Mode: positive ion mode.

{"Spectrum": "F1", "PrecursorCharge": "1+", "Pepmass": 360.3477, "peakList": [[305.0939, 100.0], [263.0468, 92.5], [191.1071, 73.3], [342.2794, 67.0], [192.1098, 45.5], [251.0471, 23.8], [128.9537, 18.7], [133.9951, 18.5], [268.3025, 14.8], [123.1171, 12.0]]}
Best ion formula, uncertain: C21H46NO3+. A better scan would help confirm this. Much of the strong signal is not assigned to this ion. Observed at 1709 s.

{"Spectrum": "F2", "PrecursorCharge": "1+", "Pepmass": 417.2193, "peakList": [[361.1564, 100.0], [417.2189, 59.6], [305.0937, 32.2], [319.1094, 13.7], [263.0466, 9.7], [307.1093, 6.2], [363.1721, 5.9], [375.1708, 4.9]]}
Mass differences fit C4H8 to 361.1564. Formula candidates: C24H34O4P+ (score 0.41, explains 100%). Observed at 1710 s.

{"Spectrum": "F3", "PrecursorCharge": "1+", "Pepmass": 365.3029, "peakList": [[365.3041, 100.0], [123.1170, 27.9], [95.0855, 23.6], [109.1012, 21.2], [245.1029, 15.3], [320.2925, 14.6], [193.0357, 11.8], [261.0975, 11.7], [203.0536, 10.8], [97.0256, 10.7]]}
Best ion formula, uncertain: C21H42NaO3+. This ion alone may not settle the call. Observed at 1736 s.

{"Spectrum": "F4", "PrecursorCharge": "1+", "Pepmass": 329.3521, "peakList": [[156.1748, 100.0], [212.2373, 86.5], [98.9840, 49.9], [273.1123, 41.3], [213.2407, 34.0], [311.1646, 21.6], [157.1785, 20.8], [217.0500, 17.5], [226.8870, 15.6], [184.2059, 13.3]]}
By mass alone: 156.1748 C10H22N+. Observed at 1752 s.

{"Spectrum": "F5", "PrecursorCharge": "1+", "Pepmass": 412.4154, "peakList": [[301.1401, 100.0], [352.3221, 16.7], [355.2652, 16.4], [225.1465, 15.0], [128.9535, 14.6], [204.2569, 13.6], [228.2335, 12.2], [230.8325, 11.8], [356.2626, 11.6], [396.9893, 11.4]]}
Best ion formula, uncertain: C26H54NO2+. Observed at 1757 s.

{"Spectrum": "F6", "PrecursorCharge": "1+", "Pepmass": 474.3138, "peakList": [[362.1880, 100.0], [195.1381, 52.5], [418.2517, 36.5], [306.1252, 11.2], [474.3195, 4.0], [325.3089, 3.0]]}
Mass differences fit C4H8 to 418.2517. Formula candidates: C28H45NO3P+ (score 0.16, explains 86%). Observed at 1775 s.

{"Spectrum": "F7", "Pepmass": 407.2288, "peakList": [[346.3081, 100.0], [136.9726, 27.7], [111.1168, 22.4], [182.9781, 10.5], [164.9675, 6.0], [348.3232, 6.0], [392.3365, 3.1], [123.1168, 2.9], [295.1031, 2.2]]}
Likely formula C20H38O4S2 ([M+H]+, ion C20H39O4S2+). Observed at 1776 s.

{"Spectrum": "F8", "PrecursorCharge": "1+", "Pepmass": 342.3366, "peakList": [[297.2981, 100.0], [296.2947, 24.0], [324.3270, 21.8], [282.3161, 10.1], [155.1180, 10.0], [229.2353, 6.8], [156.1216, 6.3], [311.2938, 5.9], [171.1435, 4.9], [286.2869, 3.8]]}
Ion formula C21H44NO2+; adduct and structure open. Observed at 1794 s.

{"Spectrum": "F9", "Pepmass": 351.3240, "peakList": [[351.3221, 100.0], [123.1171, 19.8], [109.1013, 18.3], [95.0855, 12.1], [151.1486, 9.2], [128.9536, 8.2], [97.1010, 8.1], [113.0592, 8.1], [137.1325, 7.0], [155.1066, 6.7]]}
Formula candidates: C23H43O2+ (score 0.79, explains 67%). Assuming C23H43O2+: assigned ions: 155.1066 C9H15O2+, 151.1486 C11H19+, 137.1325 C10H17+, 123.1171 C9H15+, 113.0592 C6H9O2+, 109.1013 C8H13+, 97.1010 C7H13+, 95.0855 C7H11+. Observed at 1797 s.

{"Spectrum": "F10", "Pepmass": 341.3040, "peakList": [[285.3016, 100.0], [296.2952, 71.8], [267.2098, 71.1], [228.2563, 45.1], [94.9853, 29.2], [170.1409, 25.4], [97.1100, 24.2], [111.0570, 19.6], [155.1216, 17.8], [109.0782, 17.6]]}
Best ion formula, uncertain: C21H41O3+. A better scan would help confirm this. Much of the strong signal is not assigned to this ion. Observed at 1803 s.

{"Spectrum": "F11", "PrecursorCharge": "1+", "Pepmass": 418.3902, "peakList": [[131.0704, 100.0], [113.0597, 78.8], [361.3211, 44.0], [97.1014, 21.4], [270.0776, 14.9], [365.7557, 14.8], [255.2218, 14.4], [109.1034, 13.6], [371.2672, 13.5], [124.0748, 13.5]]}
By mass alone: 131.0704 C6H11O3+, 113.0597 C6H9O2+, 97.1014 C7H13+. Observed at 1815 s.

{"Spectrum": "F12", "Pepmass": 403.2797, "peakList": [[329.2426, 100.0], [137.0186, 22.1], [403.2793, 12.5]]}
Formula candidates: C20H39N2O6+ (score 0.50, explains 88%). Observed at 1829 s.

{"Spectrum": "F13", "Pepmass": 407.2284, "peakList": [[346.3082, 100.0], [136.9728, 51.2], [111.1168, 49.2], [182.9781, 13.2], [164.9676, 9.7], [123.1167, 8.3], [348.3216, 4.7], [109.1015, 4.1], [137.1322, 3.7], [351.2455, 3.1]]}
Likely formula C20H38O4S2 ([M+H]+, ion C20H39O4S2+). Observed at 1835 s.
Structure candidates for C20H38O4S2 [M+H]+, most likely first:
- CCCCC(CC)COC(=O)CSSCC(=O)OCC(CC)CCCC 0.07
- octyl 2-[(2-octoxy-2-oxoethyl)disulfanyl]acetate, CCCCCCCCOC(=O)CSSCC(=O)OCCCCCCCC 0.05
- CC(C)CCCCCOC(=O)CSSCC(=O)OCCCCCC(C)C 0.04
- something else 0.84
Assigned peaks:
- 109.1015 C8H13+
- 111.1168 C8H15+
- 123.1167 C9H15+
- 136.9728 C3H5O2S2+
- 164.9676 C4H5O3S2+
- 182.9781 C4H7O4S2+

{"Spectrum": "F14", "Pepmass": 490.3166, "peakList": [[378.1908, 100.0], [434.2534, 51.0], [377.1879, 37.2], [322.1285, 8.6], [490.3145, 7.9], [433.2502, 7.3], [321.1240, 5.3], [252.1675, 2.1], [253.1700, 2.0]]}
Ion formula C29H46O4P+; adduct and structure open. The selected precursor is its M+1 isotope peak. Observed at 1847 s.

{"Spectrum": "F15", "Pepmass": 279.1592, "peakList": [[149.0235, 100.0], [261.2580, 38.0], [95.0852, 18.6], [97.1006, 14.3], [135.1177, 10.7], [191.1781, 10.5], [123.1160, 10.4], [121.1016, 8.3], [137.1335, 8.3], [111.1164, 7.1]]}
Likely formula C16H22O4 ([M+H]+, ion C16H23O4+). Class: Benzene and substituted derivatives. Observed at 1858 s.
Structure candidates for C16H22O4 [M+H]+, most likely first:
- Dibutyl phthalate, CCCCOC(=O)c1ccccc1C(=O)OCCCC 0.11
- Diisobutyl phthalate, CC(C)COC(=O)c1ccccc1C(=O)OCC(C)C 0.04
- something else 0.85
Assigned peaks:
- 95.0852 C7H11+
- 97.1006 C7H13+
- 111.1164 C8H15+
- 121.1016 C9H13+
- 123.1160 C9H15+
- 135.1177 C10H15+
- 137.1335 C10H17+
- 149.0235 C8H5O3+

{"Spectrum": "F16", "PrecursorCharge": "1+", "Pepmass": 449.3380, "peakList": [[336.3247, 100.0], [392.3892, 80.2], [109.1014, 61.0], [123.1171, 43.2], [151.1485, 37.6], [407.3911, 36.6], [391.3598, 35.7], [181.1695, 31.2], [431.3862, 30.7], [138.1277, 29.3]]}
By mass alone: 151.1485 C11H19+, 138.1277 C9H16N+, 123.1171 C9H15+, 109.1014 C8H13+. Observed at 1895 s.

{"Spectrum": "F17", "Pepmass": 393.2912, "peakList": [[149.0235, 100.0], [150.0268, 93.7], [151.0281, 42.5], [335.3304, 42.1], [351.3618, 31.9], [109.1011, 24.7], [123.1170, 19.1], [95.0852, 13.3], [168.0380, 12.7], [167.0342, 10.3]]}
By mass alone: 123.1170 C9H15+, 109.1011 C8H13+, 95.0852 C7H11+. Observed at 1907 s.

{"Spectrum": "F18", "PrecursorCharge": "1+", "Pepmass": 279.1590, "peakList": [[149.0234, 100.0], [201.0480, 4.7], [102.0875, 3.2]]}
Likely formula C16H22O4 ([M+H]+, ion C16H23O4+). Observed at 1913 s.
Structure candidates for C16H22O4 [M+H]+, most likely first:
- Dibutyl phthalate, CCCCOC(=O)c1ccccc1C(=O)OCCCC 0.30
- Octyl hydrogen phthalate, CCCCCCCCOC(=O)c1ccccc1C(=O)O 0.07
- Diisobutyl phthalate, CC(C)COC(=O)c1ccccc1C(=O)OCC(C)C 0.06
- something else 0.57
Assigned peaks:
- 149.0234 C8H5O3+

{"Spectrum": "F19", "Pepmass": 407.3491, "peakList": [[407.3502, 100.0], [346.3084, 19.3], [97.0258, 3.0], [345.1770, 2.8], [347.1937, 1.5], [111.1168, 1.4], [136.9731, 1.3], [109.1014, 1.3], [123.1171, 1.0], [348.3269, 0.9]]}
By mass alone: 111.1168 C8H15+, 109.1014 C8H13+. Observed at 1928 s.

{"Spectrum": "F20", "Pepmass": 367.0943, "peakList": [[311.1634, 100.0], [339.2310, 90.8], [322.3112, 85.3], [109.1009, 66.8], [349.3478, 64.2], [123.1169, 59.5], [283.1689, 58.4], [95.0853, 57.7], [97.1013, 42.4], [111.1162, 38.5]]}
By mass alone: 123.1169 C9H15+, 111.1162 C8H15+, 109.1009 C8H13+, 97.1013 C7H13+, 95.0853 C7H11+. Observed at 1943 s.

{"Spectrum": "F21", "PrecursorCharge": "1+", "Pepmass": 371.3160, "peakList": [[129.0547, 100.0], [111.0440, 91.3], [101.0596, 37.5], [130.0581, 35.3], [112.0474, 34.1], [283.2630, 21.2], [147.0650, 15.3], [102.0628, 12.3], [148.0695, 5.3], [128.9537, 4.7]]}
Tentatively Di(2-ethylhexyl) adipate, CCCCC(CC)COC(=O)CCCCC(=O)OCC(CC)CCCC (C22H42O4, [M+H]+). Class: Fatty Acyls. Observed at 1967 s.
Structure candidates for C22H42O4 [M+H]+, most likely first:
- Di(2-ethylhexyl) adipate, CCCCC(CC)COC(=O)CCCCC(=O)OCC(CC)CCCC 0.61
- Dioctyl adipate, CCCCCCCCOC(=O)CCCCC(=O)OCCCCCCCC 0.08
- something else 0.31
Assigned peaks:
- 101.0596 C5H9O2+
- 111.0440 C6H7O2+
- 129.0547 C6H9O3+
- 147.0650 C6H11O4+
- 283.2630 C18H35O2+ (loss of C4H8O2)

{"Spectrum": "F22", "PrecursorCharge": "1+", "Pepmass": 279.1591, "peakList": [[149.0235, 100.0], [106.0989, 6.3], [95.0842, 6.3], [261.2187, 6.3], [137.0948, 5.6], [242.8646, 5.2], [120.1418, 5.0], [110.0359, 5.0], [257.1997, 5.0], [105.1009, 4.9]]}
Likely formula C16H22O4 ([M+H]+, ion C16H23O4+). A better scan would help confirm this. Observed at 1975 s.
Structure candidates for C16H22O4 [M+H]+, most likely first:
- Dibutyl phthalate, CCCCOC(=O)c1ccccc1C(=O)OCCCC 0.27
- Diisobutyl phthalate, CC(C)COC(=O)c1ccccc1C(=O)OCC(C)C 0.06
- Octyl hydrogen phthalate, CCCCCCCCOC(=O)c1ccccc1C(=O)O 0.06
- something else 0.61
Assigned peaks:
- 149.0235 C8H5O3+

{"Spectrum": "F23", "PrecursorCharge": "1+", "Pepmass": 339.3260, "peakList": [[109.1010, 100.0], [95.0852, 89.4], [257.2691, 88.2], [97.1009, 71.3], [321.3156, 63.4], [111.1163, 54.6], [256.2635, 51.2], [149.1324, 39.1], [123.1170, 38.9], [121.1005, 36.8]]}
Likely formula C22H42O2 ([M+H]+, ion C22H43O2+). Class: Fatty Acyls. Observed at 1990 s.
Assigned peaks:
- 95.0852 C7H11+
- 97.1009 C7H13+
- 109.1010 C8H13+
- 111.1163 C8H15+
- 121.1005 C9H13+
- 123.1170 C9H15+
- 149.1324 C11H17+
- 321.3156 C22H41O+ (loss of H2O)

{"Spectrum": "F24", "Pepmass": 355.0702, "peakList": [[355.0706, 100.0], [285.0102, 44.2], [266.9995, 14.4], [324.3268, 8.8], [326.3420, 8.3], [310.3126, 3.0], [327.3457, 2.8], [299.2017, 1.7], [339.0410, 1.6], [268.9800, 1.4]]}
Reads as siloxane background ion. Observed at 2023 s.

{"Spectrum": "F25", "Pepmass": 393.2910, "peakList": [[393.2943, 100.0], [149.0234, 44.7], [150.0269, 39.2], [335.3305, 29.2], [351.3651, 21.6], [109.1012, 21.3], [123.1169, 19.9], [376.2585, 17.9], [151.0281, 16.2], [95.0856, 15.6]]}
By mass alone: 123.1169 C9H15+, 109.1012 C8H13+, 95.0856 C7H11+. Observed at 2035 s.

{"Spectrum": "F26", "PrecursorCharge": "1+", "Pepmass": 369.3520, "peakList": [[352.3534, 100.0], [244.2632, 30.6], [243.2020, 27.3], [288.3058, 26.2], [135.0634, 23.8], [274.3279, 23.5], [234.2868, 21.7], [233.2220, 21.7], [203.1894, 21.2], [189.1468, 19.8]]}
Ion formula C27H45+; adduct and structure open. A better scan would help confirm this. Much of the strong signal is not assigned to this ion. Observed at 2053 s.

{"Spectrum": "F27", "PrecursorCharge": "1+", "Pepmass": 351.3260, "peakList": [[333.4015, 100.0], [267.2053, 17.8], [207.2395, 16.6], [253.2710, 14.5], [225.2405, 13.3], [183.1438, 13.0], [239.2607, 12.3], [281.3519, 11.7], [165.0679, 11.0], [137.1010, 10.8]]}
Ion formula C23H43O2+; adduct and structure open. A better scan would help confirm this. Much of the strong signal is not assigned to this ion. Observed at 2056 s.

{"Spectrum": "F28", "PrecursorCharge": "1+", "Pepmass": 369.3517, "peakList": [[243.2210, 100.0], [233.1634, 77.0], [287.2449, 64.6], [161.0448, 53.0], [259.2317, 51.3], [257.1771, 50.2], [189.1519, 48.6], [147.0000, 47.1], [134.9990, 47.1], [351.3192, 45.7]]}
Ion formula C27H45+; adduct and structure open. A better scan would help confirm this. Much of the strong signal is not assigned to this ion. Observed at 2066 s.

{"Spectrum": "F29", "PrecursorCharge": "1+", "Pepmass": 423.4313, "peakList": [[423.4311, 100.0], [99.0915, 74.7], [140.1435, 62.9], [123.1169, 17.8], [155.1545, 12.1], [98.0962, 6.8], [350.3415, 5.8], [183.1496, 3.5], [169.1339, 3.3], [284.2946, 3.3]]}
[M+H]+ of C27H54N2O; a weak lead is N-(2,2,6,6-tetramethylpiperidin-4-yl)octadecanamide, CCCCCCCCCCCCCCCCCC(=O)NC1CC(C)(C)NC(C)(C)C1 or something close to it. Observed at 2076 s.
Structure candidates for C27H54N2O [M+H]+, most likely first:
- N-(2,2,6,6-tetramethylpiperidin-4-yl)octadecanamide, CCCCCCCCCCCCCCCCCC(=O)NC1CC(C)(C)NC(C)(C)C1 0.65
- something else 0.35
Assigned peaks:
- 98.0962 C6H12N+
- 99.0915 C5H11N2+
- 123.1169 C9H15+
- 140.1435 C9H18N+
- 155.1545 C9H19N2+
- 169.1339 C9H17N2O+
- 183.1496 C10H19N2O+
- 284.2946 C18H38NO+
- 350.3415 C23H44NO+ (loss of C4H11N)
- 423.4311 precursor

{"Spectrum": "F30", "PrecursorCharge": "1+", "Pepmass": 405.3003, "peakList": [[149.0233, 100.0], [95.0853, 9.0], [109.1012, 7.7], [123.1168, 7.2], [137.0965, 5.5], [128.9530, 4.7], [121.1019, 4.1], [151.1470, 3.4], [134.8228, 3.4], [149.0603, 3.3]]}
Best ion formula, uncertain: C25H41O4+. Class: Benzene and substituted derivatives. Observed at 2077 s.
Assigned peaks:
- 95.0853 C7H11+
- 109.1012 C8H13+
- 121.1019 C9H13+
- 123.1168 C9H15+
- 137.0965 C9H13O+
- 149.0233 C8H5O3+

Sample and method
Species: Homo sapiens
Acquired on: LTQ Orbitrap Velos
Study design: Primary human lung fibroblasts were infected with recombinant MERS coronavirus (icMERS-CoV) or mock-infected, and cells were collected over a 0 to 48 h time course for lipidomics. The design compares infected with time-matched mock cells, with five replicates per condition.
Treatment: icMERS-CoV infection
Material: primary lung fibroblasts
Time: 0 h
Method: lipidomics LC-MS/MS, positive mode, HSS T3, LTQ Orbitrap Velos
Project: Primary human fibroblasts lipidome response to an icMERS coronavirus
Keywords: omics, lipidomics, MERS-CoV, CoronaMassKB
